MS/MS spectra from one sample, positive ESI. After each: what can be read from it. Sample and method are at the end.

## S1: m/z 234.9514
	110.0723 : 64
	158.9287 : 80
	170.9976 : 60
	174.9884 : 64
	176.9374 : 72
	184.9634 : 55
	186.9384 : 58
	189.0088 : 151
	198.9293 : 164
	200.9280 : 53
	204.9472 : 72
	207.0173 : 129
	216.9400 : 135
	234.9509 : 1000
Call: Reads as inorganic or metal-containing ion. Confidence 0.65. tR 62 s.

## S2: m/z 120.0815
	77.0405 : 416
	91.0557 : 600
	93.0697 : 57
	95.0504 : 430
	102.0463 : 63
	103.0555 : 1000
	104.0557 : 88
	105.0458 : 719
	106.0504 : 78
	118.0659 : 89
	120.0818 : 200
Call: Neutral losses: NH3 to 103.0555. Small ions: 118.0659 C8H8N+, 93.0697 C7H9+. tR 70 s.

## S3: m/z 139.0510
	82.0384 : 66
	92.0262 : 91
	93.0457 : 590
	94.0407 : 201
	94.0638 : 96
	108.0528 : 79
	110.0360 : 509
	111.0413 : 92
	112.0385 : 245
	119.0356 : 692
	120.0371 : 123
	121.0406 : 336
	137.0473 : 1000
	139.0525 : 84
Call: C6H7N2O2+; most likely C6H6N2O2 as [M+H]+. No structure assigned. tR 29 s.

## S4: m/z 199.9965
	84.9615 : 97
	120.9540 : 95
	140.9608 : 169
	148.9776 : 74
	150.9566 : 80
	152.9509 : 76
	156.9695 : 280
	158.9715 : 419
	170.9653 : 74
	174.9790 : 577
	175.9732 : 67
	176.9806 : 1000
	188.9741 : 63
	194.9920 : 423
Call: Reads as inorganic or metal-containing ion. Confidence 0.80. tR 9 s.

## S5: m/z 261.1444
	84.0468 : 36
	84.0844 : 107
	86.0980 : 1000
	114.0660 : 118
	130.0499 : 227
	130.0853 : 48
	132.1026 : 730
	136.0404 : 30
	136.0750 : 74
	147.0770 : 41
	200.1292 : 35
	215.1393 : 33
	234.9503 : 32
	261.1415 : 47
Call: Ion formula C11H21N2O5+; adduct and structure open. This scan alone may not settle the call. Much of the strong signal is not assigned to this ion. tR 39 s.

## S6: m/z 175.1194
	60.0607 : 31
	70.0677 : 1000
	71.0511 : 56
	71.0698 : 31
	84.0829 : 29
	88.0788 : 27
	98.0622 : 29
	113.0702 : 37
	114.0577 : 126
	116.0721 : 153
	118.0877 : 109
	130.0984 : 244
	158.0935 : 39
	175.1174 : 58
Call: Ion formula probably C6H15N4O2+. This scan alone may not settle the call. Much of the strong signal is not assigned to this ion. tR 17 s.

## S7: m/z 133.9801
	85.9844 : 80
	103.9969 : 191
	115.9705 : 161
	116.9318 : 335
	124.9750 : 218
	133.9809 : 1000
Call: Reads as inorganic or metal-containing ion. Confidence 0.80. tR 1 s.

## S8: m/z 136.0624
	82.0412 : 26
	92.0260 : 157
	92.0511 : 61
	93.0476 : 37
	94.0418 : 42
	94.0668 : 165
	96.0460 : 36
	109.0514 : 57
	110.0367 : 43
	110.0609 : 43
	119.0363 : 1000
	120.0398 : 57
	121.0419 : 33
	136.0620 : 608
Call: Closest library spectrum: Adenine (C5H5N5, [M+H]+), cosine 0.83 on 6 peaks; too weak to name it. Candidate ion formulas, none certain: C5H6N5+ (score 0.33, explains 5%). Neutral losses: NH3 to 119.0363. Small ions: 109.0514 C4H5N4+. tR 20 s.

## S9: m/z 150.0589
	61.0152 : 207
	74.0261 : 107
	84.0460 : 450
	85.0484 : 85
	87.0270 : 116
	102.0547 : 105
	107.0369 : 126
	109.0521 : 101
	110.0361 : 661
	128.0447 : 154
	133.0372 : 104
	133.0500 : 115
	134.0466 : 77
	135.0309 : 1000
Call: Ion formula C5H12NO2S+; adduct and structure open. Much of the strong signal is not assigned to this ion. tR 22 s.

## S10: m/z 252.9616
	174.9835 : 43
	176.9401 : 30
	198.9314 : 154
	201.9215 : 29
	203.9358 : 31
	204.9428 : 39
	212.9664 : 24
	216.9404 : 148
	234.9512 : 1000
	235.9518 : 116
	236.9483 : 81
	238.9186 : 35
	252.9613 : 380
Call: Reads as inorganic or metal-containing ion. Confidence 0.80. tR 9 s.

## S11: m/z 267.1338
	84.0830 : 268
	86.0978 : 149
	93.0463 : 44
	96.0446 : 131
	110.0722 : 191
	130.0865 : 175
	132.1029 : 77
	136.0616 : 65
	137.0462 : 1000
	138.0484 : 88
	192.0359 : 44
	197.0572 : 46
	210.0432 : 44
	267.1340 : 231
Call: Ion formula probably C13H19N2O4+. This scan alone may not settle the call. tR 32 s.

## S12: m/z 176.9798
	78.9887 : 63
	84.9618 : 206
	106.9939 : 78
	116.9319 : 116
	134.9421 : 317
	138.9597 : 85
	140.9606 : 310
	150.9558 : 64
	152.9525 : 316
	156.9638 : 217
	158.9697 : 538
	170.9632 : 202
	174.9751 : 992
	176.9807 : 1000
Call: Reads as inorganic or metal-containing ion. Confidence 0.80. tR 5 s.

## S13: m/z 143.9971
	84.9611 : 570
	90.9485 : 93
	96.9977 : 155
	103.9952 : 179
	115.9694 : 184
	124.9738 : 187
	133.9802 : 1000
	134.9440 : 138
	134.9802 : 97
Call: Reads as inorganic or metal-containing ion. Confidence 0.80. tR 11 s.

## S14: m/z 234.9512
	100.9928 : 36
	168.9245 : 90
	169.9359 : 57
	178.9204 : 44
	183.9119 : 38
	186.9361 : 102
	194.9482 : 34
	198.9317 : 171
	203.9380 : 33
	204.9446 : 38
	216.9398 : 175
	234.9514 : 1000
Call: Reads as inorganic or metal-containing ion. Confidence 0.80. tR 2 s.

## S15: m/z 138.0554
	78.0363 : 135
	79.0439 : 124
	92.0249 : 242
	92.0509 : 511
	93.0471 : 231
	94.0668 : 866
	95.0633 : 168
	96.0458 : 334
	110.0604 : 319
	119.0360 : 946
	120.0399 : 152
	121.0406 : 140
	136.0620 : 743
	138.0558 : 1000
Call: Ion formula C7H8NO2+; adduct and structure open. This scan alone may not settle the call. tR 19 s.

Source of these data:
Source: Mus musculus
Mass spectrometer: maXis
Preparation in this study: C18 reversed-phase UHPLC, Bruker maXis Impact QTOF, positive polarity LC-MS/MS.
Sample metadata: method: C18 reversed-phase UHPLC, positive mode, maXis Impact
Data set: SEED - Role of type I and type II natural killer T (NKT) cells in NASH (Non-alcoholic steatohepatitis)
Keywords: metabolomics, Non-alcoholic steatohepatitis
MassIVE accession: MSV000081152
